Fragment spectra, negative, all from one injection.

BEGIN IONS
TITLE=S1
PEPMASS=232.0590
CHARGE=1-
72.008 7 C2H2NO2-
116.071 2
147.044 32 C9H7O2- from *C(Cc1ccccc1)C(=O)O
164.048 3
164.071 100 C9H10NO2- (loss of CHNaO2)
186.113 4
213.868 4
232.059 8 C10H11NNaO4- (precursor)
END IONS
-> Likely Phenylalanine, NC(Cc1ccccc1)C(=O)O (C9H11NO2, [M-H+HCOONa]-). Likely class: Carboxylic acids and derivatives. Another ion of the same compound would help confirm this. tR 302 s. CE 40.

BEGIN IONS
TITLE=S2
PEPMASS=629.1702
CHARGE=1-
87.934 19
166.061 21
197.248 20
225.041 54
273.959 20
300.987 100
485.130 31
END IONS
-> Ion formula probably C25H34NaO17-. Another ion of the same compound would help confirm this. tR 302 s. CE 40.

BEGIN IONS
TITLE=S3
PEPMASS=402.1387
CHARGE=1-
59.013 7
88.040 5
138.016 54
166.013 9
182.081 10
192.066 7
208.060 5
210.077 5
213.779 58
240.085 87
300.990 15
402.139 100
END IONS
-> Losses from the precursor: C6H10O5 to 240.085. No formula scored well. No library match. tR 302 s. CE 40.

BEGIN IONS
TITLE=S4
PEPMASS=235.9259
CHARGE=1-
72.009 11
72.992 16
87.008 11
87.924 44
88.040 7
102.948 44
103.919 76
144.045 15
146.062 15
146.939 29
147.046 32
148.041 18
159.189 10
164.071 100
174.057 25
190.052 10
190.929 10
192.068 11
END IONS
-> Likely inorganic or metal-containing ion. A better scan would help confirm this. tR 303 s. CE 40.

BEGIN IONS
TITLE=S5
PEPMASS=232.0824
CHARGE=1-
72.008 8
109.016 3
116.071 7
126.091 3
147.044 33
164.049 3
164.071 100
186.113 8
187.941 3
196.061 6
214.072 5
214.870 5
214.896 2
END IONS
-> The ion is C9H14NO6-. The spectrum may be mixed. tR 303 s. CE 40.

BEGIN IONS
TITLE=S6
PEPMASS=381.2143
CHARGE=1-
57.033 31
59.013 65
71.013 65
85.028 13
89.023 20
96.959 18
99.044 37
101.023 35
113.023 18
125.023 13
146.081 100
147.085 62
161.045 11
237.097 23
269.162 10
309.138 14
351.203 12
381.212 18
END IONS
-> Formula candidates: C18H29N4O5-, score 0.82. The first would be C18H30N4O5 as [M-H]-. Assuming C18H29N4O5-: fragments: 237.097 C10H13N4O3-, 161.045 C6H9O5-, 146.081 C6H12NO3-, 125.023 C6H5O3-, 113.023 C5H5O3-, 101.023 C4H5O3-, 99.044 C5H7O2-, 89.023 C3H5O3-, 85.028 C4H5O2-, 71.013 C3H3O2-, 59.013 C2H3O2-, 57.033 C3H5O-. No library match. The spectrum may be mixed. tR 303 s. CE 40.

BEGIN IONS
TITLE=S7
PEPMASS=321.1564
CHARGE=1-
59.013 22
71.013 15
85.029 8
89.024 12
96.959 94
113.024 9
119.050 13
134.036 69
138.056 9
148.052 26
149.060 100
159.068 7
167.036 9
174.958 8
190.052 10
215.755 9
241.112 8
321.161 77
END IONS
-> No formula scored well. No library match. The spectrum may be mixed. tR 303 s. CE 40.

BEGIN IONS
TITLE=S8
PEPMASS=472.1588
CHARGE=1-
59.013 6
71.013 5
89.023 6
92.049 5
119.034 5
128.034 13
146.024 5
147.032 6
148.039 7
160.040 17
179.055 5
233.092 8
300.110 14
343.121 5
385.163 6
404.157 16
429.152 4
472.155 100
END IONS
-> No formula scored well. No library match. tR 303 s. CE 40.

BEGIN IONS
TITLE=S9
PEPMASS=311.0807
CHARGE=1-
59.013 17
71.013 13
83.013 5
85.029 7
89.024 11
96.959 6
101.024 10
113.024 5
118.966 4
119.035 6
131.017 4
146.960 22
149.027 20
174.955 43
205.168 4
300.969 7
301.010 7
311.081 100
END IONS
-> Losses from the precursor: C6H10O5 to 149.027. No formula scored well. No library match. tR 303 s. CE 40.

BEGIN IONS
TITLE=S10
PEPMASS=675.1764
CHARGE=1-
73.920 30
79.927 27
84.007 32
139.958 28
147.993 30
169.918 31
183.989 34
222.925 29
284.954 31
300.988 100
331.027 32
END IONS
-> Ion formula probably C26H36NaO19-. Another ion of the same compound would help confirm this. Some main peaks are unassigned, so the spectrum may be mixed. tR 303 s. CE 40.

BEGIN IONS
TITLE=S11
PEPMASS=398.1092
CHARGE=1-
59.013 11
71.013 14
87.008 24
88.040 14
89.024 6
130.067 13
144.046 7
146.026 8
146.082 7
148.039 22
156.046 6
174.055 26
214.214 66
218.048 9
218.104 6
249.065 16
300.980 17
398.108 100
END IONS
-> The ion is C17H20NO10-. tR 303 s. CE 40.

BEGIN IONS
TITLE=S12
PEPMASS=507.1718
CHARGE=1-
59.013 100 C2H3O2-
71.013 77 C3H3O2-
85.029 37 C4H5O2-
89.023 83 C3H5O3-
101.024 63 C4H5O3-
113.024 44 C5H5O3-
119.035 58 C4H7O4-
120.996 40
125.025 45 C6H5O3-
134.025 35
153.020 60
161.046 29 C6H9O5-
162.208 18
168.043 34
221.068 35
300.993 76
323.102 39
507.174 23 C21H31O14- (precursor)
END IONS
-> Ion formula probably C21H31O14-. tR 304 s. CE 40.

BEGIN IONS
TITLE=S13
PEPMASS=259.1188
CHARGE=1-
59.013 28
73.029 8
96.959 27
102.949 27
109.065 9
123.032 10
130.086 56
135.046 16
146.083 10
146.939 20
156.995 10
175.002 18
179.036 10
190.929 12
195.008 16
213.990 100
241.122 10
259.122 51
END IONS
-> No formula scored well. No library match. The spectrum may be mixed. tR 304 s. CE 40.

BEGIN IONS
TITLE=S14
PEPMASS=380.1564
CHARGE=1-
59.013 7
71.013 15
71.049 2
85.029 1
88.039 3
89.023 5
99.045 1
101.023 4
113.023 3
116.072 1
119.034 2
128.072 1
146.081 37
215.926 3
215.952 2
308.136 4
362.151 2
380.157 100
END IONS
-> No formula scored well. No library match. tR 304 s. CE 40.

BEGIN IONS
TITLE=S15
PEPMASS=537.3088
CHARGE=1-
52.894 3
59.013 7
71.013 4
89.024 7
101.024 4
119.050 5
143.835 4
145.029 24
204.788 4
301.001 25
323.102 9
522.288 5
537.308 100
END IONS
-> No formula scored well. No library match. tR 304 s. CE 40.

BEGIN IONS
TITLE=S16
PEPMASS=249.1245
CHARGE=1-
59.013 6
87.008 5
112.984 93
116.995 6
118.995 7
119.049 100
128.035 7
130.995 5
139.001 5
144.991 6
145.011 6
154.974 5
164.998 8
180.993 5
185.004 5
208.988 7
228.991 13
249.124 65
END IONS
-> No formula scored well. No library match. The spectrum may be mixed. tR 304 s. CE 40.

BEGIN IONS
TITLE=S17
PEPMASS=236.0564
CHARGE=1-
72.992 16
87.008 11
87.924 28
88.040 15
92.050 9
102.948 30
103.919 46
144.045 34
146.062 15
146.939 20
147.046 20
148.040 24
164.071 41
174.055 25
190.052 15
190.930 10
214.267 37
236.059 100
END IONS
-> No formula scored well. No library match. The spectrum may be mixed. tR 305 s. CE 40.

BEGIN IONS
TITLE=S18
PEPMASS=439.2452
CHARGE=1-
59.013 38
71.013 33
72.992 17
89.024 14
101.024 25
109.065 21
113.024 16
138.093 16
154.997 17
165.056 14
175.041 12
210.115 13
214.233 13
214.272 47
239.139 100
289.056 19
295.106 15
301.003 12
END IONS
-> No formula scored well. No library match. The spectrum may be mixed. tR 305 s. CE 40.

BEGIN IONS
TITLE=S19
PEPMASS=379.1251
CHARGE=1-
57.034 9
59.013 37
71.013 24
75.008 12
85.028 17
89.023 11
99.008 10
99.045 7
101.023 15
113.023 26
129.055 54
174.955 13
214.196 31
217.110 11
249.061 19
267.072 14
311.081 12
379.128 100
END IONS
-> No formula scored well. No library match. tR 305 s. CE 40.

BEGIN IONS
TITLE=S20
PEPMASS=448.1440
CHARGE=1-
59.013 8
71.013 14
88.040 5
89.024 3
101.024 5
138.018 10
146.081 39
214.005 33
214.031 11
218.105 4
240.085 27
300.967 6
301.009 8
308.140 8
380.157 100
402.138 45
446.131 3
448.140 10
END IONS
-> The ion is C16H27NNaO12-. Another ion of the same compound would help confirm this. tR 305 s. CE 40.

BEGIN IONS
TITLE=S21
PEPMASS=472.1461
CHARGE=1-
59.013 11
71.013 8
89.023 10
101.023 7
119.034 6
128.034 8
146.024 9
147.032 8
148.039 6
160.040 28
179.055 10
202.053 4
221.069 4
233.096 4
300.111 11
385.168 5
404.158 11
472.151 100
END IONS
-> Losses from the precursor: C12H20O10 to 148.039. No formula scored well. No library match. tR 305 s. CE 40.

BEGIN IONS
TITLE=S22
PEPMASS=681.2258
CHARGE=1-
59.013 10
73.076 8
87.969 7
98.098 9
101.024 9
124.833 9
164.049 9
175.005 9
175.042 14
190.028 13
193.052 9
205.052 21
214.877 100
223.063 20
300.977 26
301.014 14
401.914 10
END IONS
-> Ion formula probably C28H41O19-. Another ion of the same compound would help confirm this. Some main peaks are unassigned, so the spectrum may be mixed. tR 305 s. CE 40.

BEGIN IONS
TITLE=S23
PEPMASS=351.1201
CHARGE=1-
59.013 8 C2H3O2-
110.061 5 C6H8NO-
123.031 26 C6H5NO2-•
124.041 6 C6H6NO2-
127.076 4 C7H11O2-
136.041 6
136.077 4
138.055 100 C7H8NO2-
149.062 6
241.101 5
247.110 4
259.109 13
271.113 8
277.123 8
289.120 16
321.112 6
333.114 5
351.124 31
END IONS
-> Ion formula probably C16H19N2O7-. tR 305 s. CE 40.

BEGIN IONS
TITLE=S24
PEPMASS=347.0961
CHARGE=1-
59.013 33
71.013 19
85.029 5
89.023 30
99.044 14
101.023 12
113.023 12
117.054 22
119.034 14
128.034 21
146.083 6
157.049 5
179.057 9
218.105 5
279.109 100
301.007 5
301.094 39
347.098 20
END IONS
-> The ion is C12H20NaO10-. Another ion of the same compound would help confirm this. tR 306 s. CE 40.

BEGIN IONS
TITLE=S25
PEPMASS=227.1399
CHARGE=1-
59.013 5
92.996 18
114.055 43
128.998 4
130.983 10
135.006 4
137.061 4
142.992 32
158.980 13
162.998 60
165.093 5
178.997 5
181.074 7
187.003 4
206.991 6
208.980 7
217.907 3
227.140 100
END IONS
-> No formula scored well. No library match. The spectrum may be mixed. tR 306 s. CE 40.

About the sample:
Species: Triticum aestivum
Mass spectrometer: Thermo Q Exactive HF-X Orbitrap
Strain: Zhoumai 22
Extract: 80% methanol
Material: grain
Method: negative polarity, C18
Sample: chromatography: Reversed phase; Thermo Hypersil GOLD C18 (100 x 2.1mm, 1.9um); cultivar: ZM22
Title: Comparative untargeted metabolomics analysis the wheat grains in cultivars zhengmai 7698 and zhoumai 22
